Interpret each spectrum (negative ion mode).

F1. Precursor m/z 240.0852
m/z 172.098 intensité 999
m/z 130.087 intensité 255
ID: Ion C9H15NNaO5-, likely [M-H+HCOONa]- of C8H15NO3; structure open. This ion alone may not settle the call. (p = 0.93).
Fragment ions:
  130.087 = C6H12NO2- loss of C3H3NaO3
  172.098 = C8H14NO3- loss of CHNaO2

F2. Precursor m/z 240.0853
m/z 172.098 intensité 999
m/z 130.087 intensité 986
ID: Ion C9H15NNaO5-, likely [M-H+HCOONa]- of C8H15NO3; structure open. This ion alone may not settle the call. (p = 0.93).
Fragment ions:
  130.087 = C6H12NO2- loss of C3H3NaO3
  172.098 = C8H14NO3- loss of CHNaO2

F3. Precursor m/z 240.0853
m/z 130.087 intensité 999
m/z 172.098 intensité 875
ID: Ion C9H15NNaO5-, likely [M-H+HCOONa]- of C8H15NO3; structure open. This ion alone may not settle the call. (p = 0.93).
Fragment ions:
  130.087 = C6H12NO2- loss of C3H3NaO3
  172.098 = C8H14NO3- loss of CHNaO2

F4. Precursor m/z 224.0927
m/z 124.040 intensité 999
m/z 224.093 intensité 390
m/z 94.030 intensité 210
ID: Ion C11H14NO4-, likely [M-H]- of C11H15NO4; structure open. (p = 0.98).
Fragment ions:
  94.030 = C5H4NO- loss of C6H10O3
  124.040 = C6H6NO2- loss of C5H8O2
  224.093 = precursor

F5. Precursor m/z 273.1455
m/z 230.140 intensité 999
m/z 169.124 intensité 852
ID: Ion C12H21N2O5-, likely [M-H]- of C12H22N2O5; structure open. (p = 1.00).
Fragment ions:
  169.124 = C10H17O2- loss of C2H4N2O3
  230.140 = C11H20NO4- loss of HNCO

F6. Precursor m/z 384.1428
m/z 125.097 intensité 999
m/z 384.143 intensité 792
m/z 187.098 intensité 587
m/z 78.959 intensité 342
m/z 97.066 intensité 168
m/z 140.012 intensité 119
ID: A weak lead: LPE 9:1;O2, C14H28NO9P, [M-H]-. (p = 0.82).
Fragment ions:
  78.959 = O3P-
  97.066 = C6H9O-
  125.097 = C8H13O-
  140.012 = C2H7NO4P-
  187.098 = C9H15O4- loss of C5H12NO5P
  384.143 = precursor

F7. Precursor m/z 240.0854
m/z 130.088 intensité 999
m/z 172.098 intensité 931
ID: Ion C9H15NNaO5-, likely [M-H+HCOONa]- of C8H15NO3; structure open. This ion alone may not settle the call. (p = 0.93).
Fragment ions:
  130.088 = C6H12NO2- loss of C3H3NaO3
  172.098 = C8H14NO3- loss of CHNaO2

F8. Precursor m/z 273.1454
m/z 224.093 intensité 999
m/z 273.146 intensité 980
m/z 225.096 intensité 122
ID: Ion C12H21N2O5-, likely [M-H]- of C12H22N2O5; structure open. This scan alone may not settle the call. (p = 0.93).
Fragment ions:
  224.093 = C11H14NO4- loss of CH7NO
  273.146 = precursor
